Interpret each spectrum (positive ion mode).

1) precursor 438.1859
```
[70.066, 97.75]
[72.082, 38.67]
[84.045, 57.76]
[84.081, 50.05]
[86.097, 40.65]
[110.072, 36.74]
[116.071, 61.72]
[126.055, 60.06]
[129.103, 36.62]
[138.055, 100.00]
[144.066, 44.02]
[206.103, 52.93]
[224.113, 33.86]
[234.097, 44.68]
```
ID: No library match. No confident formula. Low-mass fragments fit 144.066 C6H10NO3+, 116.071 C5H10NO2+, 86.097 C5H12N+, 84.081 C5H10N+, 84.045 C4H6NO+, 72.082 C4H10N+, 70.066 C4H8N+. Possible markers: 86.097 (leucine or isoleucine immonium), 84.081 (lysine or pipecolate immonium), 84.045 (glutamate or glutamine fragment). Retention time: 430 s.

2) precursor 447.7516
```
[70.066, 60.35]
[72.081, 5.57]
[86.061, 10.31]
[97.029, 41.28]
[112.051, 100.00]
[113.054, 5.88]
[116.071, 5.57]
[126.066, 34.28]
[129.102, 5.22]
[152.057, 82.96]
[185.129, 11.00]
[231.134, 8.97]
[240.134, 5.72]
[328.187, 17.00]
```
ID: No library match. No confident formula. Low-mass fragments fit 126.066 C5H8N3O+, 116.071 C5H10NO2+, 112.051 C4H6N3O+, 86.061 C4H8NO+, 72.081 C4H10N+, 70.066 C4H8N+. Possible markers: 70.066 (proline immonium). Retention time: 433 s.

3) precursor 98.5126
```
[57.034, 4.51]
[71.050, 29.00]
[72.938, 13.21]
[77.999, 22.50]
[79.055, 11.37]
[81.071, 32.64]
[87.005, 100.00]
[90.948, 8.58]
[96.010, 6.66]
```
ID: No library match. No confident formula. Retention time: 429 s.

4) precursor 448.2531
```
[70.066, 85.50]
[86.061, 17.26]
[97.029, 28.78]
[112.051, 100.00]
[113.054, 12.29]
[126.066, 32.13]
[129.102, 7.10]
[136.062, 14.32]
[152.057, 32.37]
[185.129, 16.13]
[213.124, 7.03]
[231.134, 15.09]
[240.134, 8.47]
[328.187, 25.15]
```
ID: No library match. No confident formula. Low-mass fragments fit 126.066 C5H8N3O+, 112.051 C4H6N3O+, 86.061 C4H8NO+, 70.066 C4H8N+. Possible markers: 70.066 (proline immonium). Retention time: 434 s.

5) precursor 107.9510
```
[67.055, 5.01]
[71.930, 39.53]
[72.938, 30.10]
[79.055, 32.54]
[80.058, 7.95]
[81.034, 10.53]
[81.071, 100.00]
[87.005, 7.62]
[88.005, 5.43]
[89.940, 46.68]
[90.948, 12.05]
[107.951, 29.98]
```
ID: Probably not a sample metabolite as such: iron adduct ion, FeH4O3+. (p = 0.97). Retention time: 429 s.

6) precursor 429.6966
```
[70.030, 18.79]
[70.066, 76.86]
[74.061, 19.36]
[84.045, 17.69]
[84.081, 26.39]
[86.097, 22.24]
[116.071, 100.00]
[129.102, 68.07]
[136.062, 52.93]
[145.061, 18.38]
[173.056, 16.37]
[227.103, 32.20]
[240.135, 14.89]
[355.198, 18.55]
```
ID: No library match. No confident formula. Low-mass fragments fit 145.061 C5H9N2O3+, 116.071 C5H10NO2+, 86.097 C5H12N+, 84.081 C5H10N+, 84.045 C4H6NO+, 74.061 C3H8NO+, 70.066 C4H8N+, 70.030 C3H4NO+. Possible markers: 86.097 (leucine or isoleucine immonium), 84.081 (lysine or pipecolate immonium), 84.045 (glutamate or glutamine fragment). Retention time: 432 s.

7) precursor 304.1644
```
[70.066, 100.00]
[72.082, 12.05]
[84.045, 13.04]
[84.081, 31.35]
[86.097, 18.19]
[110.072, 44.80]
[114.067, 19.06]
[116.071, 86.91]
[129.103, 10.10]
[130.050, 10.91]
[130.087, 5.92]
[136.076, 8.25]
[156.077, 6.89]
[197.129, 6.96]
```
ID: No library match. No confident formula. Low-mass fragments fit 156.077 C6H10N3O2+, 130.050 C5H8NO3+, 116.071 C5H10NO2+, 86.097 C5H12N+, 84.081 C5H10N+, 84.045 C4H6NO+, 72.082 C4H10N+, 70.066 C4H8N+. Possible markers: 86.097 (leucine or isoleucine immonium), 84.081 (lysine or pipecolate immonium), 70.066 (proline immonium). Retention time: 429 s.

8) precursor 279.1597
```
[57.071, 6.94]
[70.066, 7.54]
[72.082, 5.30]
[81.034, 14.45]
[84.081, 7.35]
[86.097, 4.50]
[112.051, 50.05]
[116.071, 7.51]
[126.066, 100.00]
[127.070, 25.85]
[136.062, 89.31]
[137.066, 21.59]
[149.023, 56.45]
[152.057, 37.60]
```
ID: Composition C16H23O4+; not identified further. A better scan would help confirm this. Retention time: 431 s.

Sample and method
Species: Mus musculus
Instrument: Q-Exactive
Preparation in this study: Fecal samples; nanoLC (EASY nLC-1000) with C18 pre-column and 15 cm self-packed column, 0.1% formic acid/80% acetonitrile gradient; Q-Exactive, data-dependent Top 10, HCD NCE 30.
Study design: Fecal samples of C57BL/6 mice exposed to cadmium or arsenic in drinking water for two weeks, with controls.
Sample: method: nanoLC Q-Exactive positive DDA; medium: drinking water; time: 2 weeks exposure; material: feces; strain: C57BL/6
Study: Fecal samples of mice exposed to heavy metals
